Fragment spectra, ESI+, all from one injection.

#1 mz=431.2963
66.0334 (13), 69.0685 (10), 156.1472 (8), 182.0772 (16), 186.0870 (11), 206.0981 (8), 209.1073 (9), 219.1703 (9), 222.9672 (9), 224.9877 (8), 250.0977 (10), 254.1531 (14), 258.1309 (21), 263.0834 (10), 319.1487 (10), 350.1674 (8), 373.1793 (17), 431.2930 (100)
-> Ion formula C21H44NaO7+; adduct and structure open. Another ion of the same compound would help confirm this. Observed at 134 s.

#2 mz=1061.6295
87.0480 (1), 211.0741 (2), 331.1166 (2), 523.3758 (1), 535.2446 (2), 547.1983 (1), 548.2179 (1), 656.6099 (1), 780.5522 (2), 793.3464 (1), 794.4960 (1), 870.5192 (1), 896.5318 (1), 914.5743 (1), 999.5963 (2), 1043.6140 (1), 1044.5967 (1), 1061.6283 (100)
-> Neutral losses: NH3 to 1044.5967, H2O to 1043.6140. Observed at 178 s.

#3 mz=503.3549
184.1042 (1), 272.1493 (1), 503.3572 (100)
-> Best ion formula, uncertain: C25H52NaO8+. Another ion of the same compound would help confirm this. Observed at 147 s.

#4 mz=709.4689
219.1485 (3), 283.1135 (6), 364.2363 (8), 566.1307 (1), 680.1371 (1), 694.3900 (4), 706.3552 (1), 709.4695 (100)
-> Ion C34H70NaO13+, likely [M+Na]+ of C34H70O13; structure open. Another ion of the same compound would help confirm this. Confidence 0.71. Observed at 138 s.

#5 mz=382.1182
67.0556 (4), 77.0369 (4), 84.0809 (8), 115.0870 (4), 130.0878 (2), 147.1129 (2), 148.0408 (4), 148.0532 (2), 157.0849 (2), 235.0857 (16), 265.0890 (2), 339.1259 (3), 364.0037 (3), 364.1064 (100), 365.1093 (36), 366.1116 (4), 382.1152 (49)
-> Ion C23H16N3O3+, likely [M+H]+ of C23H15N3O3; structure open. Confidence 0.88. Observed at 137 s.
Assigned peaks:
- 67.0556 = C5H7+
- 235.0857 = C15H11N2O+
- 364.1064 = C23H14N3O2+ loss of H2O
- 382.1152 = C23H16N3O3+ (precursor)

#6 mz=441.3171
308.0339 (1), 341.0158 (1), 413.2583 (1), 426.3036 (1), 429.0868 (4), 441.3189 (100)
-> Reads as siloxane background ion. Confidence 0.95. Observed at 163 s.

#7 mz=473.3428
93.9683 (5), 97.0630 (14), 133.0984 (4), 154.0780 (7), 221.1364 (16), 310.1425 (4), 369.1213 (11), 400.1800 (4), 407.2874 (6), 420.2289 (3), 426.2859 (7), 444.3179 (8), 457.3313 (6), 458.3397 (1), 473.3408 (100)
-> Best ion formula, uncertain: C24H50NaO7+. Another ion of the same compound would help confirm this. Observed at 156 s.

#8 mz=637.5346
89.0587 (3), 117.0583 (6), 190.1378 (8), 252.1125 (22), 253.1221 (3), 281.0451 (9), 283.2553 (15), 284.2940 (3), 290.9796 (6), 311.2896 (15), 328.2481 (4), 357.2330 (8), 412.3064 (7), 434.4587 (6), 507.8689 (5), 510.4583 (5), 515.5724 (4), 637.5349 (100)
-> Neutral losses: C8H13NO5 to 434.4587. Fragments with one fitting formula: 89.0587 C4H9O2+. Observed at 236 s.

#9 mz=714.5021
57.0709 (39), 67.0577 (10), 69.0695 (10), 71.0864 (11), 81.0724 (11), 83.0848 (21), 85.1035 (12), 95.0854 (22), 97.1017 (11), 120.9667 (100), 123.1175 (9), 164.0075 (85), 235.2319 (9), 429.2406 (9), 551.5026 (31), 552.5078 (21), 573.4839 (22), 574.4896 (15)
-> Probably PE 32:0, C37H74NO8P, as [M+Na]+. Confidence 0.74. Observed at 162 s.
Assigned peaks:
- 57.0709 = C4H9+
- 69.0695 = C5H9+
- 71.0864 = C5H11+
- 83.0848 = C6H11+
- 95.0854 = C7H11+
- 97.1017 = C7H13+
- 120.9667 = C2H2O4P+
- 123.1175 = C9H15+
- 164.0075 = C2H8NNaO4P+
- 573.4839 = C35H66NaO4+
- 574.4896 = C33H69NO4P+

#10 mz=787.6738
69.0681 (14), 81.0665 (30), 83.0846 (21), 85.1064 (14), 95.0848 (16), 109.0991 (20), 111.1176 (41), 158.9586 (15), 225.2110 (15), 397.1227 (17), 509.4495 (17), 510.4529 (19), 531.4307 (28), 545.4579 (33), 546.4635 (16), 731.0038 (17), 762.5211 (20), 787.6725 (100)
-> Fragments with one fitting formula: 111.1176 C8H15+, 83.0846 C6H11+, 69.0681 C5H9+. Observed at 238 s.

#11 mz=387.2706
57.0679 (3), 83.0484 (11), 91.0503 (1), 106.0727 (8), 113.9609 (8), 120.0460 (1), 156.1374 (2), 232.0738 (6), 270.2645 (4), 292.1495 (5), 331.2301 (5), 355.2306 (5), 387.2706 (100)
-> Ion formula C19H40NaO6+; adduct and structure open. Another ion of the same compound would help confirm this. Observed at 135 s.

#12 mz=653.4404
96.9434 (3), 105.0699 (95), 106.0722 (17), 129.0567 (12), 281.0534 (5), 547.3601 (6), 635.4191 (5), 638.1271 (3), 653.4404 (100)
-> Best ion formula, uncertain: C40H61O7+. Another ion of the same compound would help confirm this. Confidence 0.72. Observed at 195 s.
Assigned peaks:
- 105.0699 = C8H9+
- 547.3601 = C32H51O7+
- 653.4404 = C40H61O7+ (precursor)

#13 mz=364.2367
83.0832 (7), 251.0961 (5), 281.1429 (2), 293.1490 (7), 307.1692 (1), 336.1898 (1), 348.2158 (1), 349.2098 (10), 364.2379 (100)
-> Best ion formula, uncertain: C23H30N3O+. A better scan would help confirm this. Observed at 239 s.

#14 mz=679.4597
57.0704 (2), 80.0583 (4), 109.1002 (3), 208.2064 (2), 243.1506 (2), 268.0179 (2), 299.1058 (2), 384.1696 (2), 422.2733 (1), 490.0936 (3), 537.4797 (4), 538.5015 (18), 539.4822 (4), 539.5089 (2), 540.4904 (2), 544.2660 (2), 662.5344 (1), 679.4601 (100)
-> Ion formula C33H68NaO12+; adduct and structure open. Another ion of the same compound would help confirm this. Observed at 145 s.

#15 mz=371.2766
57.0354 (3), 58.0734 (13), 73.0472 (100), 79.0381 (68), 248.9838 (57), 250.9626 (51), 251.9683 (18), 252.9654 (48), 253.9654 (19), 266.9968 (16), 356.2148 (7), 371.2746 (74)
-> Ion formula C19H40NaO5+; adduct and structure open. Another ion of the same compound would help confirm this. Much of the strong signal is not assigned to this ion. Observed at 150 s.

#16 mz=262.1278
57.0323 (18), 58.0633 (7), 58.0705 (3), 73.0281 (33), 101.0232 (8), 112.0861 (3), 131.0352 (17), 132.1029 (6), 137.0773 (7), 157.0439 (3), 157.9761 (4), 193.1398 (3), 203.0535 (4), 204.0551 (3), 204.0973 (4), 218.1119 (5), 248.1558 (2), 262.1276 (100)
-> Best ion formula, uncertain: C11H20NO6+. A better scan would help confirm this. Confidence 0.86. Observed at 241 s.
Assigned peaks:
- 57.0323 = C3H5O+
- 73.0281 = C3H5O2+
- 101.0232 = C4H5O3+
- 132.1029 = C6H14NO2+
- 203.0535 = C8H11O6+ loss of C3H9N
- 262.1276 = C11H20NO6+ (precursor)

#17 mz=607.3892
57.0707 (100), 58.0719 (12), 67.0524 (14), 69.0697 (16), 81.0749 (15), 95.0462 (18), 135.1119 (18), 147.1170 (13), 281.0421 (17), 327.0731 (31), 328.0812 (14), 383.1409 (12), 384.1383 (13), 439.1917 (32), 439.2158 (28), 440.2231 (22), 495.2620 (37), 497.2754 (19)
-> Best ion formula, uncertain: C38H56O4P+. A better scan would help confirm this. Observed at 209 s.

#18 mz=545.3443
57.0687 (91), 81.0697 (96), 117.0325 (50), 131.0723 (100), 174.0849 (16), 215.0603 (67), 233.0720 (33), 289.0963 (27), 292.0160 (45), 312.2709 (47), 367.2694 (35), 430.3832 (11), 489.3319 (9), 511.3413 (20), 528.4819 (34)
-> Fragments with one fitting formula: 174.0849 C6H12N3O3+, 81.0697 C6H9+, 57.0687 C4H9+. Observed at 172 s.

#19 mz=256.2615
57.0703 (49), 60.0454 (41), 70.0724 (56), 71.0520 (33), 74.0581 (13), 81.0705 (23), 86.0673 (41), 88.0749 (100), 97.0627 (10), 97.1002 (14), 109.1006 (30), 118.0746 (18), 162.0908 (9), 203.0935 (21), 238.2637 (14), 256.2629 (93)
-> Best ion formula, uncertain: C16H34NO+. Confidence 0.65. Observed at 179 s.
Assigned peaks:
- 57.0703 = C4H9+
- 60.0454 = C2H6NO+
- 74.0581 = C3H8NO+
- 81.0705 = C6H9+
- 88.0749 = C4H10NO+
- 97.1002 = C7H13+
- 109.1006 = C8H13+
- 256.2629 = C16H34NO+ (precursor)

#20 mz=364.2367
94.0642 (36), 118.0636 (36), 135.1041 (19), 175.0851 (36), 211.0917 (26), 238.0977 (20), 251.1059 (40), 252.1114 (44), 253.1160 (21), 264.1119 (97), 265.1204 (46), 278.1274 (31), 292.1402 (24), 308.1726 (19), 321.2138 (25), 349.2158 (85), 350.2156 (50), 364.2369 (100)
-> Ion formula C23H30N3O+; adduct and structure open. A better scan would help confirm this. Confidence 0.90. Observed at 199 s.
Assigned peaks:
- 94.0642 = C6H8N+
- 118.0636 = C8H8N+
- 175.0851 = C10H11N2O+
- 238.0977 = C14H12N3O+
- 252.1114 = C15H14N3O+
- 264.1119 = C16H14N3O+
- 278.1274 = C17H16N3O+ loss of C6H14
- 308.1726 = C19H22N3O+ loss of C4H8
- 364.2369 = C23H30N3O+ (precursor)

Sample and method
Sample origin: Antarctic bacteria
Mass spectrometer: Agilent QTOF
Run details: treatment: untreated control; medium: YES
Data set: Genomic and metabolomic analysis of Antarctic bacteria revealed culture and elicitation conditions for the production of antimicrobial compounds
Tags: Metabolome, Antarctic, Bacteria
Repository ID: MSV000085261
